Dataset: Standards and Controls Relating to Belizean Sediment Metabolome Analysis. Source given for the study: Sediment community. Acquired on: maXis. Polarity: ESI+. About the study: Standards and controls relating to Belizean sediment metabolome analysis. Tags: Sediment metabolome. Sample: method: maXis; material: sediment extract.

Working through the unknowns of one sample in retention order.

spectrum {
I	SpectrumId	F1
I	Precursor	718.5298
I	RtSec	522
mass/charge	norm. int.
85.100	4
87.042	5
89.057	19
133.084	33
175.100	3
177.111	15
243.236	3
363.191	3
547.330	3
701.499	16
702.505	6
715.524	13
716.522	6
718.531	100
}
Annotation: Mass differences fit NH3 to 701.499. No formula scored well. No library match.

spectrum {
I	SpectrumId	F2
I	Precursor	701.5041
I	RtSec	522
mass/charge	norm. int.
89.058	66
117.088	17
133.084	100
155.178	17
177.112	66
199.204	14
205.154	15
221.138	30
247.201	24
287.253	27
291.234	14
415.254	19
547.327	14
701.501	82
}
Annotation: Low-mass fragments fit 155.178 C11H23+. No formula scored well. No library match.

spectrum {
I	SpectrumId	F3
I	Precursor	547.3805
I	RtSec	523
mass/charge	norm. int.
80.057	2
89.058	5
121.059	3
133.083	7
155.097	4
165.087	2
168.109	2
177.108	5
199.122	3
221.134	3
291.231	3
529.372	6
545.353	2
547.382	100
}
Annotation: Low-mass fragments fit 89.058 C4H9O2+. Often a marker: 89.058 (polyethylene glycol unit); isomers are possible. No formula scored well. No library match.

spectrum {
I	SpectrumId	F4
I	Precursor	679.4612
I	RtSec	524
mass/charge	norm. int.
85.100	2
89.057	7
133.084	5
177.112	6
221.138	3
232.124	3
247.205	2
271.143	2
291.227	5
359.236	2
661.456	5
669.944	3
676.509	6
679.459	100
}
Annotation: Best ion formula, uncertain: C33H68NaO12+. Another ion of the same compound would help confirm this.

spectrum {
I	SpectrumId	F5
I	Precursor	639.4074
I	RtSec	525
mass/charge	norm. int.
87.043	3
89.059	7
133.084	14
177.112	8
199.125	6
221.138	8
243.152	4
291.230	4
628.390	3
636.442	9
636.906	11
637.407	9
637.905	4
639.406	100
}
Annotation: The ion is C33H60NaO10+. Another ion of the same compound would help confirm this.

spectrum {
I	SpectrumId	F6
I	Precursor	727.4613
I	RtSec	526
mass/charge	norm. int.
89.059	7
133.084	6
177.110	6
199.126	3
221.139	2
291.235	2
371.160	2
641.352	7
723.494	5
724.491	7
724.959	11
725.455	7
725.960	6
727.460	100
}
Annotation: Low-mass fragments fit 89.059 C4H9O2+. Often a marker: 89.059 (polyethylene glycol unit); isomers are possible. No formula scored well. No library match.

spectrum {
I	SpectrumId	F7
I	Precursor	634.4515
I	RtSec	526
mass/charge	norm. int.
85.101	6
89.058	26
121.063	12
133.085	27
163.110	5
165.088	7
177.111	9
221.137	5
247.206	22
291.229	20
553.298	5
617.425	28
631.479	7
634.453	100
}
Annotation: Low-mass fragments fit 133.085 C6H13O3+, 85.101 C6H13+. Often a marker: 133.085 (polyethylene glycol unit); isomers are possible. No formula scored well. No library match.

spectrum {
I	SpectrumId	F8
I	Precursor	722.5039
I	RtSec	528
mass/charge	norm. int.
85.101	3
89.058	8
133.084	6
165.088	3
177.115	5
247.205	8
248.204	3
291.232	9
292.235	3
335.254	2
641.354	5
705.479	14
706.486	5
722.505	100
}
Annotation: Low-mass fragments fit 89.058 C4H9O2+, 85.101 C6H13+. Often a marker: 89.058 (polyethylene glycol unit); isomers are possible. No formula scored well. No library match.
